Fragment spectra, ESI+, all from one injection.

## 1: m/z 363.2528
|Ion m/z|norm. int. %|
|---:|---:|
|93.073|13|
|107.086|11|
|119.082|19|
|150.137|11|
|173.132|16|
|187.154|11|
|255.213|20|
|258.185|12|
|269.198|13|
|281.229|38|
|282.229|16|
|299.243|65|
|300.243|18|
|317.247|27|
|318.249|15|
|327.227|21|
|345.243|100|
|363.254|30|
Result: Composition C22H35O4+; not identified further. A better scan would help confirm this. Confidence 0.96. It comes off at 260 s.
Annotated peaks: 363.254 C22H35O4+ (precursor); 345.243 C22H33O3+ (loss of H2O); 317.247 C21H33O2+ (loss of CH2O2); 281.229 C21H29+ (loss of CH6O4); 255.213 C19H27+ (loss of C3H8O4); 173.132 C13H17+ (loss of C9H18O4); 107.086 C8H11+

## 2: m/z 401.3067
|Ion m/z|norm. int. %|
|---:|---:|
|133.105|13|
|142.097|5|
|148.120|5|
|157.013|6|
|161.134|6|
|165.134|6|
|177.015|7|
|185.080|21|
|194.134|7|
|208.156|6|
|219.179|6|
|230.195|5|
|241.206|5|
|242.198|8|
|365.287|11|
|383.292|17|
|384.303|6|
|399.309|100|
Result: Composition C26H41O3+; not identified further. A better scan would help confirm this. Some main peaks are unassigned, so the spectrum may be mixed. It comes off at 401 s.

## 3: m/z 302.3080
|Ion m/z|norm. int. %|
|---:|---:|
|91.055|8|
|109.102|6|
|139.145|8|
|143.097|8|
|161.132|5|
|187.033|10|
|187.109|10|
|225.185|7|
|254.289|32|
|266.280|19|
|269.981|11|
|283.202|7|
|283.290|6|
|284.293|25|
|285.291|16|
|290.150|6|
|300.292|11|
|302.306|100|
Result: Fragments with one fitting formula: 91.055 C7H7+. It comes off at 358 s.

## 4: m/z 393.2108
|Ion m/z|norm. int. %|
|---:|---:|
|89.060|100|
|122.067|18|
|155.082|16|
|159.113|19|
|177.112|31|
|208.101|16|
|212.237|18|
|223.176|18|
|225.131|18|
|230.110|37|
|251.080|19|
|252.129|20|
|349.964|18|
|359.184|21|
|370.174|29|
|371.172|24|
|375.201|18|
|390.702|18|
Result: Precursor loses H2O to 375.201. Fragments with one fitting formula: 89.060 C4H9O2+. It comes off at 185 s.

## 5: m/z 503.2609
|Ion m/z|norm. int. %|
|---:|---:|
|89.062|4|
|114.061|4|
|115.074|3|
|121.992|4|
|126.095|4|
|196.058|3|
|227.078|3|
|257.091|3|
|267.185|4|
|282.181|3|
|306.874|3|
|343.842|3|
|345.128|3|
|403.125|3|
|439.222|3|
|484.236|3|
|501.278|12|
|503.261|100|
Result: Ion formula probably C26H40NaO8+. This ion alone may not settle the call. It comes off at 213 s.

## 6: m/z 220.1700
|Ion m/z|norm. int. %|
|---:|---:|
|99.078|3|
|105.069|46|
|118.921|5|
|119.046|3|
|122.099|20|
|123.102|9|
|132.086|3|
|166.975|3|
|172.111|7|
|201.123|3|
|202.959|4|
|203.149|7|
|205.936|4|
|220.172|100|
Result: Ion formula probably C14H22NO+. This spectrum alone may not be enough to confirm it. It comes off at 279 s.

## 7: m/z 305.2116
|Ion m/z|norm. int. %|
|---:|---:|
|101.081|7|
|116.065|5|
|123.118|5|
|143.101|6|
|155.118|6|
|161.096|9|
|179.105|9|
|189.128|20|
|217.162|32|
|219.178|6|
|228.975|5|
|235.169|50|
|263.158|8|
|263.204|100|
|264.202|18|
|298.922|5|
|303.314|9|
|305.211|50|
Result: Composition C19H29O3+; not identified further. A better scan would help confirm this. Some main peaks are unassigned, so the spectrum may be mixed. It comes off at 355 s.

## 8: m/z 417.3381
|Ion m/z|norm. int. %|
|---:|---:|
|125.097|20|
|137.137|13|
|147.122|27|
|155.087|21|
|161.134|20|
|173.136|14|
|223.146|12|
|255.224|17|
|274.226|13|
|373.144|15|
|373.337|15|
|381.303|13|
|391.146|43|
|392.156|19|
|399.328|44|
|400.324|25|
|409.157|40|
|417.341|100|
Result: Precursor loses H2O to 399.328. Fragments with one fitting formula: 161.134 C12H17+, 125.097 C8H13O+. It comes off at 291 s.

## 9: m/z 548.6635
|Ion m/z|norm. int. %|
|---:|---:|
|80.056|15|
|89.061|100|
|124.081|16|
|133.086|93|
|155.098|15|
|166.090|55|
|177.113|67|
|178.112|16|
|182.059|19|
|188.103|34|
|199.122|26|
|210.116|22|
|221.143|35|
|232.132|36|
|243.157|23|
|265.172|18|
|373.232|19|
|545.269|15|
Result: Fragments with one fitting formula: 89.061 C4H9O2+. It comes off at 227 s.

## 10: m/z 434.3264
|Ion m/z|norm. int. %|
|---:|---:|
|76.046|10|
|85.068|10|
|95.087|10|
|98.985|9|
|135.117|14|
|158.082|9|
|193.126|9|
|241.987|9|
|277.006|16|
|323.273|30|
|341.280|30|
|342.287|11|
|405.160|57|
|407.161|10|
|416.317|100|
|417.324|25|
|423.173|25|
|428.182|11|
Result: Tentatively Glycolithocholic acid, CC(CCC(=O)NCC(=O)O)C1CCC2C3CCC4CC(O)CCC4(C)C3CCC12C or a related isomer (C26H43NO4, [M+H]+). Likely class: Steroids and steroid derivatives. Confidence 0.69. It comes off at 315 s.
Annotated peaks: 417.324 C26H43NO3+•; 416.317 C26H42NO3+ (loss of H2O); 323.273 C24H35+ (loss of C2H9NO4); 158.082 C7H12NO3+; 135.117 C10H15+
Chance of each structure for C26H43NO4 [M+H]+: Glycolithocholic acid, CC(CCC(=O)NCC(=O)O)C1CCC2C3CCC4CC(O)CCC4(C)C3CCC12C 0.35; CC(CCC(=O)O)C1CCC2C3CCC4CC(OC(=O)CN)CCC4(C)C3CCC12C 0.04; other 0.61

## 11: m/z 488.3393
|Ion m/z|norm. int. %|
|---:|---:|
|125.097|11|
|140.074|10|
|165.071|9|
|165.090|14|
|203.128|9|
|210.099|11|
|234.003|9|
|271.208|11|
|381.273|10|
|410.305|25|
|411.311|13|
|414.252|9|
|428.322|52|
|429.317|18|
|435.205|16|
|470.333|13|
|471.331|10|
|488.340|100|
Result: Composition C29H46NO5+; not identified further. A better scan would help confirm this. It comes off at 278 s.

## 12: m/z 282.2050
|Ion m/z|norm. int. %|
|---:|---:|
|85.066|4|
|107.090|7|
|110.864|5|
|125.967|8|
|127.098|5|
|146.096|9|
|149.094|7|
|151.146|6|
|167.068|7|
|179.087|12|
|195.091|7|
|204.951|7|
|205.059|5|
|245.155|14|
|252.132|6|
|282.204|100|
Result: Ion formula probably C14H29NNaO3+. This ion alone may not settle the call. It comes off at 270 s.

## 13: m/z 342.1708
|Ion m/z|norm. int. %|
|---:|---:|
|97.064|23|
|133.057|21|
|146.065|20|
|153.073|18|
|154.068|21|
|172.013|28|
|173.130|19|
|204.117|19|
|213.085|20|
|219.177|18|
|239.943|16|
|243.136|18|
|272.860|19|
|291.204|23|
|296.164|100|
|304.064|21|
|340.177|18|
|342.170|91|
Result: Ion formula probably C20H24NO4+. Some main peaks are unassigned, so the spectrum may be mixed. It comes off at 288 s.

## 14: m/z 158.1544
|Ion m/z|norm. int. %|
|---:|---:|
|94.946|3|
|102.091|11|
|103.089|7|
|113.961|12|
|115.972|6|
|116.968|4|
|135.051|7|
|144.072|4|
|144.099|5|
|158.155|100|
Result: Ion formula probably C9H20NO+. A better scan would help confirm this. It comes off at 257 s.

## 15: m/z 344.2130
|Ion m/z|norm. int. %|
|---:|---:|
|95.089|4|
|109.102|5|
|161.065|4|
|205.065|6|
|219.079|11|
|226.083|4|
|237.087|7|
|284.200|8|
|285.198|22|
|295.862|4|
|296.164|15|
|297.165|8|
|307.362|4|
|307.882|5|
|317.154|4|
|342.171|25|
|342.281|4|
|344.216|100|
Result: Fragments with one fitting formula: 109.102 C8H13+. It comes off at 286 s.

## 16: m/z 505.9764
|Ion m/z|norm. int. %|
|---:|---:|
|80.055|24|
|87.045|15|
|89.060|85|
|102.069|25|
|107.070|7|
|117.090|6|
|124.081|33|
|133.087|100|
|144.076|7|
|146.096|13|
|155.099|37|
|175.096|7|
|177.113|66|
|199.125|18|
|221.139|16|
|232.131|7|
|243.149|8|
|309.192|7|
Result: Fragments with one fitting formula: 133.087 C6H13O3+, 89.060 C4H9O2+, 87.045 C4H7O2+. It comes off at 224 s.

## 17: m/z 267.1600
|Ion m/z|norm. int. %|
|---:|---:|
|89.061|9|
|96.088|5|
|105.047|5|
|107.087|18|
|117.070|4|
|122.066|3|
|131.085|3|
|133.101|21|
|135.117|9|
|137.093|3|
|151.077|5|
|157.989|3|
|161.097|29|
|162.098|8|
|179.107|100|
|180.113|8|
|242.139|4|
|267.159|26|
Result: Ion C15H23O4+, likely [M+H]+ of C15H22O4; structure open. Confidence 0.84. It comes off at 290 s.
Annotated peaks: 267.159 C15H23O4+ (precursor); 179.107 C11H15O2+ (loss of C4H8O2); 161.097 C11H13O+ (loss of C4H10O3); 135.117 C10H15+ (loss of C5H8O4); 133.101 C10H13+ (loss of C5H10O4); 107.087 C8H11+ (loss of C7H12O4)
Chance of each structure for C15H22O4 [M+H]+: CC(C)C(=O)OCC1OC(=O)C2C3CCCC3C12C 0.06; CCCC(=O)OC1CC(C)(C)C2=CC(=O)OC2(C)C1 (in silico) 0.04; other 0.90

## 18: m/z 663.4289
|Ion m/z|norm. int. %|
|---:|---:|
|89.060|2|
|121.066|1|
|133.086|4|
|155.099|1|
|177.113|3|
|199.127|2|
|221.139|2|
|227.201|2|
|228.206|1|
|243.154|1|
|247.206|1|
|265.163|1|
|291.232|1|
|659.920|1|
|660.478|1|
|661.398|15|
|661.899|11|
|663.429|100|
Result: Ion formula probably C32H64NaO12+. It comes off at 371 s.

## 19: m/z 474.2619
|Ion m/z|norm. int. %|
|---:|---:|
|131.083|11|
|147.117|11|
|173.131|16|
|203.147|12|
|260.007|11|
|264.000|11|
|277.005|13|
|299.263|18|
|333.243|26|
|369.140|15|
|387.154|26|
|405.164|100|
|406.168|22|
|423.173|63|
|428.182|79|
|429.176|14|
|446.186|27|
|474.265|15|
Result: Precursor loses C2H8NO4P to 333.243. Fragments with one fitting formula: 147.117 C11H15+. It comes off at 311 s.

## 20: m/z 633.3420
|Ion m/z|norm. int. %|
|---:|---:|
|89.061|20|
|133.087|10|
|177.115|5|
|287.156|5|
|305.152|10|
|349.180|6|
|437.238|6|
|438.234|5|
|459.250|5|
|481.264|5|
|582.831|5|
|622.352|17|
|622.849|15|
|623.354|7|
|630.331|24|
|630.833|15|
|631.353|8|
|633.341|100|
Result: Fragments with one fitting formula: 89.061 C4H9O2+. It comes off at 199 s.

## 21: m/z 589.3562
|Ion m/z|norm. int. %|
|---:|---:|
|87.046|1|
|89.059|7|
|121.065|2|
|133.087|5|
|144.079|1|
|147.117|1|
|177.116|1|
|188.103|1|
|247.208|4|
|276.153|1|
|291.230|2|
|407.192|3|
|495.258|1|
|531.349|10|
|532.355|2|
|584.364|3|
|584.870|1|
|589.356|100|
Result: Tentatively CCCCCCCCCCCC(=O)OCCOCCOCCOCCOCCOCCOCCOCC(=O)O or a related isomer (C28H54O11, [M+Na]+). This ion alone may not settle the call. Confidence 0.54. It comes off at 373 s.
Annotated peaks: 589.356 C28H54NaO11+ (precursor); 531.349 C26H52NaO9+ (loss of C2H2O2); 291.230 C17H32NaO2+; 276.153 C20H20O+•; 247.208 C17H27O+; 147.117 C11H15+; 133.087 C6H13O3+; 121.065 C8H9O+; 89.059 C4H9O2+

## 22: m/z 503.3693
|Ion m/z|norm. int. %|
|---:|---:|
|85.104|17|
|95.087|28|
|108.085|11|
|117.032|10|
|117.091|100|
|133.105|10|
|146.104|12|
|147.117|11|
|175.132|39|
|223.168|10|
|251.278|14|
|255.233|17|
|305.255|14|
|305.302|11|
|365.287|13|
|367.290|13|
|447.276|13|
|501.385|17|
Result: Ion formula probably C31H51O5+. A better scan would help confirm this. It comes off at 403 s.

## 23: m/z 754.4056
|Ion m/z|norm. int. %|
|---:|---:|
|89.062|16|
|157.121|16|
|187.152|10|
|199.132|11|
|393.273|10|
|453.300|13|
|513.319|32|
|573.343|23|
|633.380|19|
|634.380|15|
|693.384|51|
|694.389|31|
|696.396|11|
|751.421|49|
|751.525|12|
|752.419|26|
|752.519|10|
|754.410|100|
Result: Precursor loses C2H4O2 to 694.389. It comes off at 399 s.

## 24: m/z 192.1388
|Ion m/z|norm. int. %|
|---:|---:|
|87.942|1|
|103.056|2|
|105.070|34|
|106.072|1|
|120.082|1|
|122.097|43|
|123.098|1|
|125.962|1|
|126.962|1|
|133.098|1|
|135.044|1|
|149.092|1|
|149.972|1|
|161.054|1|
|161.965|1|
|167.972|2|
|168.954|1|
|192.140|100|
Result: Ion formula probably C12H18NO+. This spectrum alone may not be enough to confirm it. Confidence 0.62. It comes off at 223 s.
Annotated peaks: 192.140 C12H18NO+ (precursor); 122.097 C8H12N+ (loss of C4H6O); 105.070 C8H9+ (loss of C4H9NO)
Chance of each structure for C12H17NO [M+H]+: N-Phenethylisobutyramide, CC(C)C(=O)NCCc1ccccc1 0.13; C4 0 N-Acyl 2-phenylethylamine, CCCC(=O)NCCc1ccccc1 0.07; other 0.80

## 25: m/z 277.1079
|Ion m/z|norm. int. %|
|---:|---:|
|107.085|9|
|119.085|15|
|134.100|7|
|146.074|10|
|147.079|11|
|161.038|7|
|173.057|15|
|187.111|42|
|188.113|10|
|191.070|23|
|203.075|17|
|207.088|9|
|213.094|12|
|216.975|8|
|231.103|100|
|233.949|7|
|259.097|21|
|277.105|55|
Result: Precursor loses CH2O2 to 231.103, CH2O2 + H2O to 213.094. Fragments with one fitting formula: 107.085 C8H11+. It comes off at 194 s.

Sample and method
Source: Homo sapiens
Instrument: maXis impact HD
Preparation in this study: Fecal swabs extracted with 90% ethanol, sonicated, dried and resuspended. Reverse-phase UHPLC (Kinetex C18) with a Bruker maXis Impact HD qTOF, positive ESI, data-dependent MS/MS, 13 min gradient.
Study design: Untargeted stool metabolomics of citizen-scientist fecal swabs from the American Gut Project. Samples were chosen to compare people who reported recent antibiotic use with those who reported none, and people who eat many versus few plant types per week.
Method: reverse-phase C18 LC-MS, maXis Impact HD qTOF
Material: stool (fecal swab)
Extract: 90% ethanol-water
Dataset: American Gut Phase 1 - Metabolomics
